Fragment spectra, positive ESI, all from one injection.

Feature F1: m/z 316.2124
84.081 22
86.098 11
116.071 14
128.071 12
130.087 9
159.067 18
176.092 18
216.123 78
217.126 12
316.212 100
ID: C16H30NO5+; most likely C16H29NO5 as [M+H]+. No structure assigned. RT 82 s.
Possible structures for C16H29NO5 [M+H]+ (probability): COC(=O)CCC(=O)OCCN1C(C)(C)CC(O)CC1(C)C (0.38); C=C(CC(=O)OC)OOCCN1C(C)(C)CC(O)CC1(C)C (0.18); something else (0.44)
Annotated peaks: 84.081: C5H10N+; 116.071: C5H10NO2+; 128.071: C6H10NO2+; 130.087: C6H12NO2+; 159.067: C10H9NO+•; 176.092: C7H14NO4+; 216.123: C10H18NO4+; 316.212: C16H30NO5+ (precursor)

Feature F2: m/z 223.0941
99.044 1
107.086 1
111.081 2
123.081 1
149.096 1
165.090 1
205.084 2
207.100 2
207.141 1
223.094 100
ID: Best ion formula, uncertain: C10H16NaO4+. RT 92 s.
Annotated peaks: 99.044: C5H7O2+; 107.086: C8H11+; 111.081: C7H11O+; 149.096: C10H13O+; 165.090: C10H13O2+; 205.084: C10H14NaO3+; 223.094: C10H16NaO4+ (precursor)

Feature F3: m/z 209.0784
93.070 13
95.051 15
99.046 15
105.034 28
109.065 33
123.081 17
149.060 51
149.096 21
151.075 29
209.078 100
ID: Best ion formula, uncertain: C9H14NaO4+. A better scan would help confirm this. RT 78 s.

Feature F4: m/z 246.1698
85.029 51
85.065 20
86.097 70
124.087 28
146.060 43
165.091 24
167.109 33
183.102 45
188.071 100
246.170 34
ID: The ion is C12H24NO4+. A better scan would help confirm this. RT 86 s.

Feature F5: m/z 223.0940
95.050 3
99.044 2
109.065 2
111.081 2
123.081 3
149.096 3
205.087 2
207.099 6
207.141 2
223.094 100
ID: Best ion formula, uncertain: C10H16NaO4+. RT 87 s.

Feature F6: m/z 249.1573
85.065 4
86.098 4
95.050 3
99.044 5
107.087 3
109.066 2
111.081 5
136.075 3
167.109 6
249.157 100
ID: Best ion formula, uncertain: C12H22N2NaO2+. This ion alone may not settle the call. RT 81 s.

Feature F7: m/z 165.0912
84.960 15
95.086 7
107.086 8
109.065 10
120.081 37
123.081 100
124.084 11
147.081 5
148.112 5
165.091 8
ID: By mass alone: 120.081 C8H10N+, 109.065 C7H9O+, 107.086 C8H11+, 95.086 C7H11+. Commonly read as 120.081 (phenylalanine immonium), though other structures fit. No formula scored well. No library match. RT 79 s.

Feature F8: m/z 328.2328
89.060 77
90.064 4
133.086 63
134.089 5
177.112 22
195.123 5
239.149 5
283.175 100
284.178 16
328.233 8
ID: Tentatively CCOCCOCCOCCOCCOCCOCCO (C14H30O7, [M+NH4]+). Likely class: Organooxygen compounds. RT 87 s.
Possible structures for C14H30O7 [M+NH4]+ (probability): CCOCCOCCOCCOCCOCCOCCO (0.62); something else (0.38)
Annotated peaks: 89.060: C4H9O2+; 133.086: C6H13O3+; 177.112: C8H17O4+; 195.123: C8H19O5+; 239.149: C10H23O6+; 283.175: C12H27O7+; 328.233: C14H34NO7+ (precursor)

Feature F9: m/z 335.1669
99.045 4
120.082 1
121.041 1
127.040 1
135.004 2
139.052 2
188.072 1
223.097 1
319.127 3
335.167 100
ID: By mass alone: 99.045 C5H7O2+. No formula scored well. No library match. RT 85 s.

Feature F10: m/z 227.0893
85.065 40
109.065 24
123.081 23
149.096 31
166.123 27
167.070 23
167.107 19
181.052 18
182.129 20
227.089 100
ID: By mass alone: 85.065 C5H9O+. No formula scored well. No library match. RT 87 s.

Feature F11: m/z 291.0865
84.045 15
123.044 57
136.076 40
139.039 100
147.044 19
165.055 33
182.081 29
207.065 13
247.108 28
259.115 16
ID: Tentatively epicatechin, Oc1cc(O)c2c(c1)OC(c1ccc(O)c(O)c1)C(O)C2 (C15H14O6, [M+H]+). RT 84 s.
Possible structures for C15H14O6 [M+H]+ (probability): epicatechin, Oc1cc(O)c2c(c1)OC(c1ccc(O)c(O)c1)C(O)C2 (0.61); Oc1cc(O)c(CC2OC2c2ccc(O)c(O)c2)c(O)c1 (0.03); 2-(2,3-dihydroxyphenyl)-3,4-dihydro-2H-chromene-3,5,7-triol, Oc1cc(O)c2c(c1)OC(c1cccc(O)c1O)C(O)C2 (0.03); something else (0.33)
Annotated peaks: 123.044: C7H7O2+; 139.039: C7H7O3+; 147.044: C9H7O2+; 165.055: C9H9O3+; 207.065: C11H11O4+

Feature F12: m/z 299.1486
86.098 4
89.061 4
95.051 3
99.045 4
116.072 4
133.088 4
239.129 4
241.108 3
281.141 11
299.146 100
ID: Losses from the precursor: C2H4O2 to 239.129. No formula scored well. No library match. RT 79 s.

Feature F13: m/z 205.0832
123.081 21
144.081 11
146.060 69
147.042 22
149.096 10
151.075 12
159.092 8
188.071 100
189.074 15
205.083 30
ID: Best ion formula, uncertain: C10H14NaO3+. Much of the strong signal is not assigned to this ion. RT 86 s.

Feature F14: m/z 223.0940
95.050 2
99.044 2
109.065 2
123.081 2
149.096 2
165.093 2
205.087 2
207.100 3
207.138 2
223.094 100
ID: C10H16NaO4+; most likely C10H16O4 as [M+Na]+. No structure assigned. RT 98 s.
Annotated peaks: 95.050: C6H7O+; 99.044: C5H7O2+; 109.065: C7H9O+; 149.096: C10H13O+; 223.094: C10H16NaO4+ (precursor)

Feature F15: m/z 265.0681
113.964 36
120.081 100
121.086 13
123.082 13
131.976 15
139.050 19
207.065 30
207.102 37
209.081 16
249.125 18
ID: By mass alone: 139.050 C6H7N2O2+. No formula scored well. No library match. RT 79 s.

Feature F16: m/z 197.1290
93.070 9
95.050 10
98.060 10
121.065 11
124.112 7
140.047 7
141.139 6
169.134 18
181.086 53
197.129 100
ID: Best ion formula, uncertain: C10H17N2O2+. RT 88 s.
Annotated peaks: 93.070: C7H9+; 95.050: C6H7O+; 98.060: C5H8NO+; 121.065: C8H9O+; 124.112: C8H14N+; 141.139: C8H17N2+; 169.134: C9H17N2O+; 197.129: C10H17N2O2+ (precursor)

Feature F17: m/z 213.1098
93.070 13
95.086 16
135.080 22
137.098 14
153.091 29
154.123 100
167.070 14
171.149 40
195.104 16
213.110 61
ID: Best ion formula, uncertain: C9H18NaO4+. This spectrum alone may not be enough to confirm it. Much of the strong signal is not assigned to this ion. RT 98 s.

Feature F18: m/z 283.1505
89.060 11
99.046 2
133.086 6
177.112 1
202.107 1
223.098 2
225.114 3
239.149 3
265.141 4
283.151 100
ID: Best ion formula, uncertain: C13H24NaO5+. A better scan would help confirm this. RT 84 s.
Annotated peaks: 89.060: C4H9O2+; 133.086: C6H13O3+; 177.112: C8H17O4+; 265.141: C13H22NaO4+; 283.151: C13H24NaO5+ (precursor)

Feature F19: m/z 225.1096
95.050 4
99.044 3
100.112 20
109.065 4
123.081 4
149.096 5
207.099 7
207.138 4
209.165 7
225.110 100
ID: Best ion formula, uncertain: C10H18NaO4+. RT 81 s.
Annotated peaks: 95.050: C6H7O+; 99.044: C5H7O2+; 109.065: C7H9O+; 149.096: C10H13O+; 207.099: C10H16NaO3+; 225.110: C10H18NaO4+ (precursor)

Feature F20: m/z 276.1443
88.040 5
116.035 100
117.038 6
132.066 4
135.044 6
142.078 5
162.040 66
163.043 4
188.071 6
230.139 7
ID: Best ion formula, uncertain: C12H22NO6+. RT 99 s.
Annotated peaks: 88.040: C3H6NO2+; 116.035: C4H6NO3+; 132.066: C5H10NO3+; 135.044: C8H7O2+; 162.040: C5H8NO5+; 188.071: C11H10NO2+; 230.139: C11H20NO4+

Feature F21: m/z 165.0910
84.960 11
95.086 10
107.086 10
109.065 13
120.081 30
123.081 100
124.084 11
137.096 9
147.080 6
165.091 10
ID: By mass alone: 120.081 C8H10N+, 109.065 C7H9O+, 107.086 C8H11+, 95.086 C7H11+. Commonly read as 120.081 (phenylalanine immonium), though other structures fit. No formula scored well. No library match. RT 85 s.

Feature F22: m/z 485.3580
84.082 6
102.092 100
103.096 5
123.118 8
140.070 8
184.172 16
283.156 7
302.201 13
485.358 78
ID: C26H49N2O6+; most likely C26H48N2O6 as [M+H]+. No structure assigned. A better scan would help confirm this. RT 80 s.
Possible structures for C26H48N2O6 [M+H]+ (probability): CC1(C)CC(OC(=O)CCC(=O)OC2CC(C)(C)N(CCO)C(C)(C)C2)CC(C)(C)N1CCO (0.44); CCON1C(C)(C)CC(OC(=O)CCC(=O)OC2CC(C)(C)N(OCC)C(C)(C)C2)CC1(C)C (0.05); something else (0.51)
Annotated peaks: 102.092: C5H12NO+; 140.070: C7H10NO2+; 485.358: C26H49N2O6+ (precursor)

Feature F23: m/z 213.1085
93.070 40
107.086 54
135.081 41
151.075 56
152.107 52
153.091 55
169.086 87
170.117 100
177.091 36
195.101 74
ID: No formula scored well. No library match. RT 80 s.

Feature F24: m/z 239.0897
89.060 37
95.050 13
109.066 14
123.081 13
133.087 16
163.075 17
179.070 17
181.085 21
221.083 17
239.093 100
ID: Losses from the precursor: C2H4O2 to 179.070. By mass alone: 95.050 C6H7O+, 89.060 C4H9O2+. Commonly read as 89.060 (polyethylene glycol unit), though other structures fit. No formula scored well. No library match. RT 83 s.

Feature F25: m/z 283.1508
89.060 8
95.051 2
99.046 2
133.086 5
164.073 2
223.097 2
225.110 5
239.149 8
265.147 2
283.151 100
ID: Best ion formula, uncertain: C13H24NaO5+. A better scan would help confirm this. RT 78 s.

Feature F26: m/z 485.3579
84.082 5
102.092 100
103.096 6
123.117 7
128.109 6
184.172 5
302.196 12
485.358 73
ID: Likely CC1(C)CC(OC(=O)CCC(=O)OC2CC(C)(C)N(CCO)C(C)(C)C2)CC(C)(C)N1CCO (C26H48N2O6, [M+H]+). Likely class: Piperidines. RT 89 s.
Possible structures for C26H48N2O6 [M+H]+ (probability): CC1(C)CC(OC(=O)CCC(=O)OC2CC(C)(C)N(CCO)C(C)(C)C2)CC(C)(C)N1CCO (0.72); CCON1C(C)(C)CC(OC(=O)CCC(=O)OC2CC(C)(C)N(OCC)C(C)(C)C2)CC1(C)C (0.04); something else (0.24)
Annotated peaks: 84.082: C5H10N+ tetrahydropyridinium (piperidine type); 102.092: C5H12NO+; 123.117: C9H15+; 302.196: C15H28NO5+ (piece *OC(=O)CCC(=O)OC1CC(C)(C)N(CCO)C(C)(C)C1); 485.358: C26H49N2O6+ (precursor)

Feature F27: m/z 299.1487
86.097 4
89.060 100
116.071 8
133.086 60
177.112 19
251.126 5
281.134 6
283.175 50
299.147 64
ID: Tentatively Coumaroyl agmatine, NC(N)=NCCCCNC(=O)C=Cc1ccc(O)cc1 (C14H20N4O2, [M+Na]+). This ion alone may not settle the call. RT 85 s.
Annotated peaks: 86.097: C5H12N+; 116.071: C5H10NO2+; 251.126: C13H16N4Na+; 299.147: C14H20N4NaO2+ (precursor)

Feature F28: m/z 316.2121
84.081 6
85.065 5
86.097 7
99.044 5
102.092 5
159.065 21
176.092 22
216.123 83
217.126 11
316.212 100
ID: Tentatively COC(=O)CCC(=O)OCCN1C(C)(C)CC(O)CC1(C)C (C16H29NO5, [M+H]+). RT 87 s.
Possible structures for C16H29NO5 [M+H]+ (probability): COC(=O)CCC(=O)OCCN1C(C)(C)CC(O)CC1(C)C (0.63); C=C(CC(=O)OC)OOCCN1C(C)(C)CC(O)CC1(C)C (0.06); COC(=O)CCC(=O)OCCN1C(C)(C)CCC(O)C1(C)C (0.03); something else (0.28)
Annotated peaks: 84.081: C5H10N+; 85.065: C5H9O+; 86.097: C5H12N+; 99.044: C5H7O2+; 102.092: C5H12NO+; 159.065: C7H11O4+; 176.092: C7H14NO4+; 216.123: C10H18NO4+; 316.212: C16H30NO5+ (precursor)

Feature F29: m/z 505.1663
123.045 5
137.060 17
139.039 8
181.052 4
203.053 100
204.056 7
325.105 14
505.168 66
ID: [M+Na]+ of C23H30O11; a weak lead is Hovetrichoside A, COc1cc(C(CO)C(OC2OC(CO)C(O)C(O)C2O)c2ccc(O)c(OC)c2)ccc1O or something close to it. Likely class: Stilbenes. RT 97 s.
Possible structures for C23H30O11 [M+Na]+ (probability): Hovetrichoside A, COc1cc(C(CO)C(OC2OC(CO)C(O)C(O)C2O)c2ccc(O)c(OC)c2)ccc1O (0.62); something else (0.38)
Annotated peaks: 137.060: C8H9O2+; 139.039: C7H7O3+; 203.053: C6H12NaO6+; 325.105: C17H18NaO5+; 505.168: C23H30NaO11+ (precursor)

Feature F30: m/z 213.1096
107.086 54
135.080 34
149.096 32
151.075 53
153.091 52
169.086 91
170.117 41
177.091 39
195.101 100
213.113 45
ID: No formula scored well. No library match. RT 86 s.

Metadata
Listed for the study as a whole: Homo sapiens, environmental samples
Mass spectrometer: Orbitrap (Q-Exactive)
Study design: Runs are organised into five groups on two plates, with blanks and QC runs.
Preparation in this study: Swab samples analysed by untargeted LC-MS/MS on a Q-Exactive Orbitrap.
Material: swab
